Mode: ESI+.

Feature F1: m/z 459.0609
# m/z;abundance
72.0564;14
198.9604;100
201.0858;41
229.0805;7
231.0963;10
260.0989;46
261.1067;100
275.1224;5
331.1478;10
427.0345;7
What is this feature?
Candidate ion formulas, none certain: C18H20ClN2O8S+ 0.11. tR 2.5 min.

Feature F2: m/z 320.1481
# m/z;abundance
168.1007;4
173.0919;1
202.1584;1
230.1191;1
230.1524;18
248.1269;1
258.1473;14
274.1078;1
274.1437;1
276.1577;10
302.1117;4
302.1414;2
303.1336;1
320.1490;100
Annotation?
Neutral losses: CO2 to 276.1577. Candidate ion formulas, none certain: C17H22NO5+ 0.94. If right, neutral C17H21NO5, [M+H]+. If C17H22NO5+: peaks explained: 276.1577 C16H22NO3+, 258.1473 C16H20NO2+, 248.1269 C14H18NO3+, 230.1524 C15H20NO+, 202.1584 C14H20N+, 168.1007 C9H14NO2+. tR 2.5 min.

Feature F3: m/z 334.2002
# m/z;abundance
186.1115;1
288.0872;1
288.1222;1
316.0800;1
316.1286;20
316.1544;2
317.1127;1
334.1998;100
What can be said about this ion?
Tentative composition C19H28NO4+. This spectrum alone may not be enough to confirm it. tR 2.5 min.

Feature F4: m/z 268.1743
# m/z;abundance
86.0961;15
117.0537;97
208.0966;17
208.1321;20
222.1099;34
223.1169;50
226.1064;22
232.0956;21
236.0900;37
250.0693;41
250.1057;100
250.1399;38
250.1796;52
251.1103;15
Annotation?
Ion formula C11H26NO6+; adduct and structure open. A better scan would help confirm this. tR 2.5 min.

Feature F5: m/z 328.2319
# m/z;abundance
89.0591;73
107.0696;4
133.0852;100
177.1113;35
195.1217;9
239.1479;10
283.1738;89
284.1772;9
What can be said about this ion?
[M+NH4]+ of C14H30O7; best candidate, uncertain: CCOCCOCCOCCOCCOCCOCCO. Class: Organooxygen compounds. tR 2.6 min.
Possible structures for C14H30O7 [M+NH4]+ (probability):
0.63 CCOCCOCCOCCOCCOCCOCCO
0.37 something else
Fragment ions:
89.0591: C4H9O2+
107.0696: C4H11O3+
133.0852: C6H13O3+
177.1113: C8H17O4+
195.1217: C8H19O5+
239.1479: C10H23O6+ loss of C4H11NO
283.1738: C12H27O7+ loss of C2H7N

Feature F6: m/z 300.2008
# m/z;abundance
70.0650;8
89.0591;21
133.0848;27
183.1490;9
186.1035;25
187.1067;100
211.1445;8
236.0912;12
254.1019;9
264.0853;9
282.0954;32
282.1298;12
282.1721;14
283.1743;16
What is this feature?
Tentative composition C12H30NO7+. A better scan would help confirm this. tR 2.6 min.

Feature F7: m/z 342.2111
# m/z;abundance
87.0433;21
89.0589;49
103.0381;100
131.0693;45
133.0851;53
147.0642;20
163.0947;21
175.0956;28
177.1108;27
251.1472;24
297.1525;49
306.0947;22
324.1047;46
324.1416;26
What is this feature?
[M+NH4]+ of C14H28O8; a weak lead is CCOC(=O)COCCOCCOCCOCCOCCO or something close to it. tR 2.7 min.
Possible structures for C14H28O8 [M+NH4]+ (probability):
0.42 CCOC(=O)COCCOCCOCCOCCOCCO
0.58 something else
Fragment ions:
87.0433: C4H7O2+
89.0589: C4H9O2+
103.0381: C4H7O3+
131.0693: C6H11O3+
133.0851: C6H13O3+
147.0642: C6H11O4+
163.0947: C7H15O4+
175.0956: C8H15O4+
177.1108: C8H17O4+
251.1472: C11H23O6+ loss of C3H9NO2
297.1525: C12H25O8+ loss of C2H7N

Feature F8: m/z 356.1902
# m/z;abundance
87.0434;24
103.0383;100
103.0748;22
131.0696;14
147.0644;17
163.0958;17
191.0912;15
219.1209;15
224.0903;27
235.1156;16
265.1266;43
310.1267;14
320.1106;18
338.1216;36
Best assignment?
Tentative composition C14H30NO9+. tR 2.7 min.
Fragment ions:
87.0434: C4H7O2+
103.0383: C4H7O3+
103.0748: C5H11O2+
131.0696: C6H11O3+
147.0644: C6H11O4+
163.0958: C7H15O4+
219.1209: C10H19O5+
224.0903: C11H14NO4+
235.1156: C10H19O6+
265.1266: C11H21O7+ loss of C3H9NO2

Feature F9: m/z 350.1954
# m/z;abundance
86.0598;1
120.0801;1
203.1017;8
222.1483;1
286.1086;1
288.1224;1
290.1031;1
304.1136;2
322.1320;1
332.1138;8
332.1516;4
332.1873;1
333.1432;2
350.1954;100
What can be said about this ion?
Tentative composition C19H28NO5+. This spectrum alone may not be enough to confirm it. tR 2.8 min.

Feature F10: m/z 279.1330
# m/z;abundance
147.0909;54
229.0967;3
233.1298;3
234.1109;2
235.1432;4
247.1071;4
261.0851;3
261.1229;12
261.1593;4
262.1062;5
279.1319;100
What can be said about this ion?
[M+H]+ of C14H18N2O4, probably alpha-ribazole, Cc1cc2ncn(C3OC(CO)C(O)C3O)c2cc1C. Class: Nucleoside and nucleotide analogues. tR 2.8 min.
Possible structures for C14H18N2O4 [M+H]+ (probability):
0.79 alpha-ribazole, Cc1cc2ncn(C3OC(CO)C(O)C3O)c2cc1C
0.21 something else
Fragment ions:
147.0909: C9H11N2+ from *n1cnc2cc(C)c(C)cc21
234.1109: C13H16NO3+ loss of CH3NO
235.1432: C13H19N2O2+ loss of CO2
262.1062: C14H16NO4+ loss of NH3
279.1319: C14H19N2O4+ precursor

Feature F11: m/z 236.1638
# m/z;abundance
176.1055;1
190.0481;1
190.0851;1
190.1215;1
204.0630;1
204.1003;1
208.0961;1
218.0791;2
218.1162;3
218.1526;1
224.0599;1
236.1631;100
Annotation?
Tentative composition C14H22NO2+. A better scan would help confirm this. tR 2.8 min.

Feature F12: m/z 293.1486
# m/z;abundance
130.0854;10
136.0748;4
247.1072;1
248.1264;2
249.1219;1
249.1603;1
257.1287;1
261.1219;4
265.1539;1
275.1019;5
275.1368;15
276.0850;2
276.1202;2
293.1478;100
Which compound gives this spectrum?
Tentative composition C15H21N2O4+. tR 2.8 min.
Fragment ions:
130.0854: C6H12NO2+
136.0748: C8H10NO+
248.1264: C14H18NO3+ loss of CH3NO
249.1219: C13H17N2O3+ loss of C2H4O
261.1219: C14H17N2O3+ loss of CH4O
265.1539: C14H21N2O3+ loss of CO
275.1368: C15H19N2O3+ loss of H2O
276.1202: C15H18NO4+ loss of NH3
293.1478: C15H21N2O4+ precursor

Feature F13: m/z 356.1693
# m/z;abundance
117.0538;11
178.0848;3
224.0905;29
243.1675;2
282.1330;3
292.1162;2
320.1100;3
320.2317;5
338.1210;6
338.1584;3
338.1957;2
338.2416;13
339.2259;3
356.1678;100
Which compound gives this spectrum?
C17H26NO7+; most likely C17H25NO7 as [M+H]+. No structure assigned. tR 2.8 min.
Fragment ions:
117.0538: C5H9O3+
178.0848: C10H12NO2+
224.0905: C11H14NO4+
292.1162: C15H18NO5+ loss of C2H8O2
338.1584: C17H24NO6+ loss of H2O
356.1678: C17H26NO7+ precursor

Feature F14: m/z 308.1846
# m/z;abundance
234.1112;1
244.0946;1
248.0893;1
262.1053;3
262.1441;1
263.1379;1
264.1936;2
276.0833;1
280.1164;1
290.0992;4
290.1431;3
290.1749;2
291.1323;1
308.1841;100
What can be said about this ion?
Reads as metal adduct ion. A better scan would help confirm this. tR 2.8 min.

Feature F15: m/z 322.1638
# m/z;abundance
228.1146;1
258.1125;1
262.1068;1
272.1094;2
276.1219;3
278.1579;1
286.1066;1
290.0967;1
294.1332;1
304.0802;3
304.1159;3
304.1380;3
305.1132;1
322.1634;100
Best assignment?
Tentative composition C17H24NO5+. Another ion of the same compound would help confirm this. tR 2.9 min.

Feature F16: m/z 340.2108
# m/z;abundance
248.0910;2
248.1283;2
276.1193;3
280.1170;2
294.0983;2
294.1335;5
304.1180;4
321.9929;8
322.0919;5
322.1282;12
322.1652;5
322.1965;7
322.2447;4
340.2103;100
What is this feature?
Likely calcium adduct ion: CaC12H34N3O5+. tR 2.9 min.

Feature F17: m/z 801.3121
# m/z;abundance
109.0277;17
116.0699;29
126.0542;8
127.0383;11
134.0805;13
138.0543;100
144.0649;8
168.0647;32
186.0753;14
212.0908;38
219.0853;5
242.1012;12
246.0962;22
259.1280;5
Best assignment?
Tentative composition C32H53N2O21+. tR 2.9 min.
Fragment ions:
109.0277: C6H5O2+
116.0699: C5H10NO2+
126.0542: C6H8NO2+
127.0383: C6H7O3+
134.0805: C5H12NO3+
138.0543: C7H8NO2+
144.0649: C6H10NO3+
168.0647: C8H10NO3+
186.0753: C8H12NO4+
212.0908: C10H14NO4+
219.0853: C9H15O6+
242.1012: C11H16NO5+
246.0962: C10H16NO6+
259.1280: C11H19N2O5+

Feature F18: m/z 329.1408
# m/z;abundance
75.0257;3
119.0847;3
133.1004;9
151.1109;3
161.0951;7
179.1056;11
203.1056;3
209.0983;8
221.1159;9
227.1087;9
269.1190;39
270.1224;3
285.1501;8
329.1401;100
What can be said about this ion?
Neutral losses: CO2 to 285.1501, C2H4O2 to 269.1190. Candidate ion formulas, none certain: C16H25O5S+ 0.85. If right, neutral C16H24O5S, [M+H]+. If C16H25O5S+: main product ions: 285.1501 C15H25O3S+, 269.1190 C14H21O3S+, 227.1087 C12H19O2S+, 221.1159 C13H17O3+, 209.0983 C12H17OS+, 203.1056 C13H15O2+, 179.1056 C11H15O2+, 161.0951 C11H13O+, 151.1109 C10H15O+, 133.1004 C10H13+, 119.0847 C9H11+, 75.0257 C3H7S+. tR 3.0 min.

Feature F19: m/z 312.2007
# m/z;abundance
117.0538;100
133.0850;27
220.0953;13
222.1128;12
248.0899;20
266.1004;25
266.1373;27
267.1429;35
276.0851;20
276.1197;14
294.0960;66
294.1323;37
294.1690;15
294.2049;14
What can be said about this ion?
Tentative composition C13H30NO7+. A better scan would help confirm this. tR 3.0 min.

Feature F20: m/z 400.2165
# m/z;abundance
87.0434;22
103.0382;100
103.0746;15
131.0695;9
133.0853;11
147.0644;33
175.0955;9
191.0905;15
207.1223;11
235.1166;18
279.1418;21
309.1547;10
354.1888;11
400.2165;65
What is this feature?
C16H34NO10+; most likely C16H30O10 as [M+NH4]+. No structure assigned. Class: Carboxylic acids and derivatives. tR 3.1 min.
Possible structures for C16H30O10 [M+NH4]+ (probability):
0.14 COC(=O)CCOCCOCCOCCOCCOCCOCC(=O)O
0.11 CCOC(=O)COCCOCCOCCOCCOCCOCC(=O)O (in silico)
0.75 something else
Fragment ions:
87.0434: C4H7O2+
103.0382: C4H7O3+
103.0746: C5H11O2+
131.0695: C6H11O3+
133.0853: C6H13O3+
147.0644: C6H11O4+
175.0955: C8H15O4+
191.0905: C8H15O5+
235.1166: C10H19O6+
279.1418: C12H23O7+
400.2165: C16H34NO10+ precursor

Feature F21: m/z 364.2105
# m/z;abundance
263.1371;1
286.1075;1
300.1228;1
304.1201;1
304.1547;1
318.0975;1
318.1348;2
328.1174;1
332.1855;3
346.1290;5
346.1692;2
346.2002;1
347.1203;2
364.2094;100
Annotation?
Ion formula C20H30NO5+; adduct and structure open. A better scan would help confirm this. tR 3.1 min.

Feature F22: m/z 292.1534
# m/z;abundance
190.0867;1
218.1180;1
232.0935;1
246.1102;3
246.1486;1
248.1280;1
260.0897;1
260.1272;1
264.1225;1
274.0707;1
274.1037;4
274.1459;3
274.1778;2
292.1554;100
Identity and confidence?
Neutral losses: CH4O to 260.1272, C2H6O to 246.1102. tR 3.1 min.

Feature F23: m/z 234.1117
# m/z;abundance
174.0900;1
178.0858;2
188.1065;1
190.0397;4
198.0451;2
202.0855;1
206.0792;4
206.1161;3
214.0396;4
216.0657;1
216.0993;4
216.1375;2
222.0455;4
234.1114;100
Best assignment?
Ion formula C13H16NO3+; adduct and structure open. tR 3.1 min.

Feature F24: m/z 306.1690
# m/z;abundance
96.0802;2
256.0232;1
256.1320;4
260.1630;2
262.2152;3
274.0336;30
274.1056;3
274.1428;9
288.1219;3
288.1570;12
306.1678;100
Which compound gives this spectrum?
C17H24NO4+; most likely C17H23NO4 as [M+H]+. No structure assigned. tR 3.1 min.

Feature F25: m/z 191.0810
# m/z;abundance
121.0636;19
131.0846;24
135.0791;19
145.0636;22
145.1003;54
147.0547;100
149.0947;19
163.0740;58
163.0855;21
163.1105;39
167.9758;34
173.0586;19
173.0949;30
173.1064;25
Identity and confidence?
Neutral losses: CO to 163.0855. By mass alone: 135.0791 C9H11O+, 121.0636 C8H9O+. tR 3.2 min.

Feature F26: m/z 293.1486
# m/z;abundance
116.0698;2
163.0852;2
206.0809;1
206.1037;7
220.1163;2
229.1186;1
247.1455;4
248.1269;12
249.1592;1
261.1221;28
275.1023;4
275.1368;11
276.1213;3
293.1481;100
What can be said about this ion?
C15H21N2O4+; most likely C15H20N2O4 as [M+H]+. No structure assigned. tR 3.2 min.
Possible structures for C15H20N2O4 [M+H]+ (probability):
0.12 Bripiodionen, CC(C)C1OC(=C2C(=O)C(CC(N)=O)N=C2O)C=CC1C
0.09 Epiderstatin, CC1CC(C)C(O)=NC1=CC(=O)CC1CC(=O)N=C(O)C1
0.79 something else
Fragment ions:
116.0698: C5H10NO2+
163.0852: C9H11N2O+
206.1037: C11H14N2O2+•
248.1269: C14H18NO3+ loss of CH3NO
261.1221: C14H17N2O3+ loss of CH4O
275.1368: C15H19N2O3+ loss of H2O
276.1213: C15H18NO4+ loss of NH3
293.1481: C15H21N2O4+ precursor

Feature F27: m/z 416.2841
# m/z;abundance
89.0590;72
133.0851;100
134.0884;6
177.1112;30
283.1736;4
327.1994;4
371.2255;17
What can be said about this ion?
C18H42NO9+; most likely C18H38O9 as [M+NH4]+. No structure assigned. Class: Organooxygen compounds. tR 3.2 min.
Possible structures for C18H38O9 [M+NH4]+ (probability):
0.41 3,6,9,12,15,18,21,24-octaoxahexacosan-1-ol, CCOCCOCCOCCOCCOCCOCCOCCOCCO
0.59 something else
Fragment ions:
89.0590: C4H9O2+
133.0851: C6H13O3+
177.1112: C8H17O4+
283.1736: C12H27O7+
327.1994: C14H31O8+ loss of C4H11NO
371.2255: C16H35O9+ loss of C2H7N

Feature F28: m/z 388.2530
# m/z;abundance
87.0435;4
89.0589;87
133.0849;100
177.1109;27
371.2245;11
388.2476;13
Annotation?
[M+NH4]+ of C16H34O9, probably Octaethylene glycol, OCCOCCOCCOCCOCCOCCOCCOCCO. Class: Organooxygen compounds. tR 3.2 min.
Possible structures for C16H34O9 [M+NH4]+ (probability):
0.90 Octaethylene glycol, OCCOCCOCCOCCOCCOCCOCCOCCO
0.10 something else
Fragment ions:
87.0435: C4H7O2+
89.0589: C4H9O2+ from *CCOCCO
133.0849: C6H13O3+ from *CCOCCOCCO
177.1109: C8H17O4+ from *CCOCCOCCOCCO
371.2245: C16H35O9+ loss of NH3
388.2476: C16H38NO9+ precursor

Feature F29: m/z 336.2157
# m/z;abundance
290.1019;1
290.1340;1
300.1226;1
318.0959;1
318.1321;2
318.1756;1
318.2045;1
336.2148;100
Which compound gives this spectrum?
Likely calcium adduct ion: CaC13H34N3O4+. tR 3.3 min.

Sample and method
Source given for the study: environmental samples
Acquired on: LTQ Orbitrap Elite
Study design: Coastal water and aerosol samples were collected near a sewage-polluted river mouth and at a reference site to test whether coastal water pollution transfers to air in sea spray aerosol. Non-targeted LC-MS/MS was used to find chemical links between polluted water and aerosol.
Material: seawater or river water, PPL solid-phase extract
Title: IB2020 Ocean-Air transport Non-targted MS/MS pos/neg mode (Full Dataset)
